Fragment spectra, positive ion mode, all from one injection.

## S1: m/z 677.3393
major, above 30% of base peak:
95.0856 [C7H11+], 145.0497 [C6H9O4+], 145.1010 [C11H13+], 147.1169 [C11H15+], 159.1179 [C12H15+], 187.1473 [C14H19+], 189.1637 [C14H21+], 203.1805 [C15H23+], 253.1938 [C19H25+], 299.2006 [C20H27O2+], 365.1388 [C22H21O5+], 674.3522
moderate, 10-30%:
85.0287 [C4H5O2+], 93.0703 [C7H9+], 105.0694 [C8H9+], 119.0872, 121.1005 [C9H13+], 127.0404, 131.0838, 133.1008 [C10H13+], 135.1187, 149.1331 [C11H17+], 161.0949, 161.1336 [C12H17+], 163.0591, 175.1463, 177.1292, 185.1323 [C14H17+], 188.1524, 191.1064 [C12H15O2+], 225.1662, 271.2075 [C19H27O+], 281.1893 [C20H25O+], 300.2039, 337.1056 [C20H17O5+], 674.8558
What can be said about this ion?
Likely formula C32H52O15 ([M+H]+, ion C32H53O15+). Estimated probability 0.85. Eluted at 4.4 min.

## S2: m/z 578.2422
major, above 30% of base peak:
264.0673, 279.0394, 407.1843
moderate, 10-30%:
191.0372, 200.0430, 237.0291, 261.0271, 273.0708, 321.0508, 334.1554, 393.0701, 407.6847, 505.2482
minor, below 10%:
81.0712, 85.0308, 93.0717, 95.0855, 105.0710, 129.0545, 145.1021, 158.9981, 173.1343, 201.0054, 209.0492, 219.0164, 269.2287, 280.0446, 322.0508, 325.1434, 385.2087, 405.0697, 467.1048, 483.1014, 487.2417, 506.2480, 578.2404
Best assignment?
By mass alone: 145.1021 C11H13+, 95.0855 C7H11+, 81.0712 C6H9+. Eluted at 4.4 min.

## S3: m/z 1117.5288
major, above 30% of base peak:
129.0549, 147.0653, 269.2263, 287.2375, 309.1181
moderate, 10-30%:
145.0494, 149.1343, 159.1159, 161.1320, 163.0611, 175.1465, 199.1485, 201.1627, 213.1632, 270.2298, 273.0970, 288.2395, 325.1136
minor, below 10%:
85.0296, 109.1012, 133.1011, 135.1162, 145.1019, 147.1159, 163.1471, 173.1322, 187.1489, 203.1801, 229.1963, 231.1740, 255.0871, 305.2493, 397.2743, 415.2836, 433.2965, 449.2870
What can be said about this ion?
By mass alone: 145.1019 C11H13+, 133.1011 C10H13+, 109.1012 C8H13+, 85.0296 C4H5O2+. Eluted at 4.5 min.

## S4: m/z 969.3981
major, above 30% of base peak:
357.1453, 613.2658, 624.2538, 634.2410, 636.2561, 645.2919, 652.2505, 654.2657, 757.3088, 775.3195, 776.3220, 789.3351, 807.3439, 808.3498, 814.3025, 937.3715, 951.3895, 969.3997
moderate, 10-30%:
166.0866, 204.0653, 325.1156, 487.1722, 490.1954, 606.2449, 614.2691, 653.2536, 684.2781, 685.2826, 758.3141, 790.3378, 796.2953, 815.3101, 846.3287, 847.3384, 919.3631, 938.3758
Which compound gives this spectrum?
Neutral losses: CH4O to 937.3715, C6H10O5 to 807.3439, C6H12O6 to 789.3351, C12H20O10 to 645.2919. Eluted at 4.5 min.

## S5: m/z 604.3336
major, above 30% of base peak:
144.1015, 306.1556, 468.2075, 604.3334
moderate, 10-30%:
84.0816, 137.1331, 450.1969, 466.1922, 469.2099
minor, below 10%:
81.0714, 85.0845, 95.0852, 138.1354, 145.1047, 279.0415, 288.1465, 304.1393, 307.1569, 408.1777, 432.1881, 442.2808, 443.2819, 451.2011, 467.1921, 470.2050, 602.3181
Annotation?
By mass alone: 137.1331 C10H17+, 95.0852 C7H11+, 84.0816 C5H10N+. Commonly read as 84.0816 (lysine or pipecolate immonium), though other structures fit. Eluted at 4.5 min.

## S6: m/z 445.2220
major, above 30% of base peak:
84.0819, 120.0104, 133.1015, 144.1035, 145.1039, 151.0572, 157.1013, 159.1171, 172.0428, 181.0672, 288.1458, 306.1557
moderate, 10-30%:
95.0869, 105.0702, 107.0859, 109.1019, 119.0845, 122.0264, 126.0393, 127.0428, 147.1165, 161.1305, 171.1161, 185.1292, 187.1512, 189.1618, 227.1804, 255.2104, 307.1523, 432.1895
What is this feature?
By mass alone: 159.1171 C12H15+, 157.1013 C12H13+, 147.1165 C11H15+, 133.1015 C10H13+, 109.1019 C8H13+, 107.0859 C8H11+, 105.0702 C8H9+, 84.0819 C5H10N+. Commonly read as 84.0819 (lysine or pipecolate immonium), though other structures fit. Eluted at 4.5 min.

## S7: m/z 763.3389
major, above 30% of base peak:
105.0187 [C3H5O4+], 127.0388 [C6H7O3+], 145.0499 [C6H9O4+], 159.1164 [C12H15+], 187.1485 [C14H19+], 203.1798 [C15H23+], 249.0607 [C9H13O8+], 299.2010 [C20H27O2+]
moderate, 10-30%:
85.0291 [C4H5O2+], 95.0855 [C7H11+], 105.0710 [C8H9+], 107.0857 [C8H11+], 119.0860 [C9H11+], 121.1011 [C9H13+], 131.0853 [C10H11+], 133.1008 [C10H13+], 135.1176 [C10H15+], 139.0759 [C8H11O2+], 145.1019 [C11H13+], 147.1170 [C11H15+], 149.1333 [C11H17+], 161.0957 [C11H13O+], 161.1316 [C12H17+], 171.1172 [C13H15+], 177.1270 [C12H17O+], 185.1324 [C14H17+], 189.1646 [C14H21+], 205.1232 [C13H17O2+], 205.1588 [C14H21O+], 225.1614, 231.0488 [C9H11O7+], 253.1957 [C19H25+], 271.2052 [C19H27O+], 281.1903 [C20H25O+], 300.2045, 317.2093 [C20H29O3+]
Annotation?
Likely formula C35H54O18 ([M+H]+, ion C35H55O18+). Estimated probability 0.86. Eluted at 4.5 min.

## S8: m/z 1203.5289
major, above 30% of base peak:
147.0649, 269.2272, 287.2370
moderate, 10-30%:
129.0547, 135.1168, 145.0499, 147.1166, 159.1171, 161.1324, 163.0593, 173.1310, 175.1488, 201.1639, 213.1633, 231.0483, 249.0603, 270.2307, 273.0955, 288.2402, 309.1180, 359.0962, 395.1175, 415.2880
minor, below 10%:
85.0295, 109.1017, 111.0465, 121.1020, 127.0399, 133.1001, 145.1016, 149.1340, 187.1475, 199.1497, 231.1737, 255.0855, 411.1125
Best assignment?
By mass alone: 161.1324 C12H17+, 159.1171 C12H15+, 147.1166 C11H15+, 145.1016 C11H13+, 135.1168 C10H15+, 127.0399 C6H7O3+, 121.1020 C9H13+, 109.1017 C8H13+, 85.0295 C4H5O2+. Eluted at 4.5 min.

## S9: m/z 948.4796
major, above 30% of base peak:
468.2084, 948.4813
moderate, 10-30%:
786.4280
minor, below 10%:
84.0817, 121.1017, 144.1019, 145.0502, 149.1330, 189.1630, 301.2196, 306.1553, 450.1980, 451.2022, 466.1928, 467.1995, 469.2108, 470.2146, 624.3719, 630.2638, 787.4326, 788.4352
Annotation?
Neutral losses: C6H10O5 to 786.4280. By mass alone: 84.0817 C5H10N+. Eluted at 4.6 min.

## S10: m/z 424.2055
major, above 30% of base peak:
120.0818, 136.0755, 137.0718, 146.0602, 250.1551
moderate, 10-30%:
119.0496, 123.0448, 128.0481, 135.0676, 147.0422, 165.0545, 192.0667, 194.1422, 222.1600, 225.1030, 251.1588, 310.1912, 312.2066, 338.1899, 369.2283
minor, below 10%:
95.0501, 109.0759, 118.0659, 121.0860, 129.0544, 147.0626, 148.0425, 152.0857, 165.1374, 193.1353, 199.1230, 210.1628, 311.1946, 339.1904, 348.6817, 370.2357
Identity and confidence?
By mass alone: 123.0448 C7H7O2+, 120.0818 C8H10N+, 118.0659 C8H8N+, 109.0759 C6H9N2+. Commonly read as 120.0818 (phenylalanine immonium), though other structures fit. Eluted at 4.6 min.

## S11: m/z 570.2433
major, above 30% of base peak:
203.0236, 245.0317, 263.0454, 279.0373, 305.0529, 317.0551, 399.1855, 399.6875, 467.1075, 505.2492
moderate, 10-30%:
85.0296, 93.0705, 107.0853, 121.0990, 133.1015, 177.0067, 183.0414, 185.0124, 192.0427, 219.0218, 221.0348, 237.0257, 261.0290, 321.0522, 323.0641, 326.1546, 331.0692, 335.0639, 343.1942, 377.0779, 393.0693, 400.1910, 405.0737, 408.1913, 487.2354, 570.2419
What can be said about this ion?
Neutral losses: C6H10O5 to 408.1913. By mass alone: 133.1015 C10H13+, 107.0853 C8H11+, 93.0705 C7H9+, 85.0296 C4H5O2+. Eluted at 4.6 min.

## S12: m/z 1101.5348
major, above 30% of base peak:
129.0545 [C6H9O3+], 147.0654 [C6H11O4+], 269.2266 [C20H29+], 287.2369 [C20H31O+], 293.1234 [C12H21O8+], 309.1190 [C12H21O9+]
moderate, 10-30%:
145.0502 [C6H9O4+], 147.1164 [C11H15+], 149.1324 [C11H17+], 159.1175 [C12H15+], 161.1337 [C12H17+], 163.0620, 173.1325 [C13H17+], 175.1483 [C13H19+], 187.1489 [C14H19+], 189.1637 [C14H21+], 201.1642 [C15H21+], 213.1643 [C16H21+], 229.1954 [C17H25+], 239.0901 [C12H15O5+], 257.1025 [C12H17O6+], 270.2304, 273.0968 [C12H17O7+], 275.1120 [C12H19O7+], 288.2397, 415.2842 [C26H39O4+], 433.2946 [C26H41O5+]
minor, below 10%:
85.0296 [C4H5O2+], 109.1021 [C8H13+], 133.1010 [C10H13+], 135.1167 [C10H15+], 145.1011 [C11H13+], 199.1486 [C15H19+], 227.1781 [C17H23+], 305.2501 [C20H33O2+], 397.2733 [C26H37O3+]
Which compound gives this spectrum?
[M+H]+ of C50H84O26; a weak lead is C=CC(C)(CCC=C(CO)CCC=C(C)CCC=C(C)COC1OC(COC2OC(C)C(O)C(O)C2O)C(OC2OC(C)C(O)C(O)C2O)C(O)C1O)OC1OC(CO)C(OC2OC(CO)C(O)C(O)C2O)C(O)C1O or something close to it. Estimated probability 0.52. Eluted at 4.6 min.
Chance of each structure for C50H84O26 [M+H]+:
- C=CC(C)(CCC=C(CO)CCC=C(C)CCC=C(C)COC1OC(COC2OC(C)C(O)C(O)C2O)C(OC2OC(C)C(O)C(O)C2O)C(O)C1O)OC1OC(CO)C(OC2OC(CO)C(O)C(O)C2O)C(O)C1O 0.08
- C=CC(C)(CCC=C(C)CCC=C(C)C(O)CC=C(C)COC1OC(COC2OC(C)C(O)C(O)C2O)C(OC2OC(C)C(O)C(O)C2O)C(O)C1O)OC1OC(CO)C(O)C(O)C1OC1OC(CO)C(O)C(O)C1O 0.06
- Capsianoside III, C=CC(C)(CCC=C(C)CCC=C(C)CCC=C(C)COC1OC(CO)C(O)C(O)C1OC1OC(COC2OC(C)C(O)C(O)C2O)C(O)C(O)C1O)OC1OC(CO)C(O)C(O)C1OC1OC(CO)C(O)C(O)C1O 0.03
- other 0.83

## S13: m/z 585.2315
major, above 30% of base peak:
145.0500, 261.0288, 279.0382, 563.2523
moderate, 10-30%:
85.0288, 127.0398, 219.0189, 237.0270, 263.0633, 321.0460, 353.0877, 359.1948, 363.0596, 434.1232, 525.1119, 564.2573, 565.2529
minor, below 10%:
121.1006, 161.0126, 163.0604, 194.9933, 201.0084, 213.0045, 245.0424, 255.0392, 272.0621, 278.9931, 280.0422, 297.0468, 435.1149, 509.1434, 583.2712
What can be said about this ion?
By mass alone: 127.0398 C6H7O3+, 85.0288 C4H5O2+. Eluted at 4.7 min.

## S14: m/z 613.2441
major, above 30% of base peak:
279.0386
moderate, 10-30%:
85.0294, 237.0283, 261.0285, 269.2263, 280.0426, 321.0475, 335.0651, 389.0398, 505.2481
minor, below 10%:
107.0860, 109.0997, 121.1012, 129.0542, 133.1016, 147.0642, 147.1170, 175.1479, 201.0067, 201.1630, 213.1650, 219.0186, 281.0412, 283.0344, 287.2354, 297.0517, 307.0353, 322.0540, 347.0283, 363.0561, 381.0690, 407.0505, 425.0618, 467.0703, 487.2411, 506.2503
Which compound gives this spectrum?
By mass alone: 147.1170 C11H15+, 121.1012 C9H13+, 85.0294 C4H5O2+. Eluted at 4.7 min.

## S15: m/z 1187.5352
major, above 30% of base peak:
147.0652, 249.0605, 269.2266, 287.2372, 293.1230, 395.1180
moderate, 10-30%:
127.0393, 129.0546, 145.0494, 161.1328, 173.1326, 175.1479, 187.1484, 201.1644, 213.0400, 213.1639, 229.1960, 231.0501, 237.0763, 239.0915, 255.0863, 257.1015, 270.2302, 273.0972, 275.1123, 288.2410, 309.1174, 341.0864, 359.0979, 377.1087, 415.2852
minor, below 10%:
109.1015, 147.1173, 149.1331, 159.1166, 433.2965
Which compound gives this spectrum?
By mass alone: 173.1326 C13H17+, 161.1328 C12H17+, 159.1166 C12H15+, 149.1331 C11H17+, 147.1173 C11H15+, 109.1015 C8H13+. Eluted at 4.7 min.

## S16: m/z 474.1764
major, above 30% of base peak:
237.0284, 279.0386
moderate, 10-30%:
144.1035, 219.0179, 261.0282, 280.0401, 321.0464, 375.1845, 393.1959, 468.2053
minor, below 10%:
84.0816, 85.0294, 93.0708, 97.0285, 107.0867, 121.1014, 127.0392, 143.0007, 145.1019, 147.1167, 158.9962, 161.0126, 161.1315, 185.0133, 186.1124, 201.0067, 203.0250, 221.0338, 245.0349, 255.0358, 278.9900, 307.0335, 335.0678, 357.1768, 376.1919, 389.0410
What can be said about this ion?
By mass alone: 121.1014 C9H13+, 107.0867 C8H11+. Eluted at 4.7 min.

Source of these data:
Source given for the study: food metagenome
Mass spectrometer: maXis
Preparation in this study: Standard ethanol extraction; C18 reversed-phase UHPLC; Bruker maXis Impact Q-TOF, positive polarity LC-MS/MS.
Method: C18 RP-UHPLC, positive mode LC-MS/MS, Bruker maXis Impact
Material: small red bell pepper with peel
Extract: ethanol
Dataset: GFOP - Food - Plate2 fruit vegetable
MassIVE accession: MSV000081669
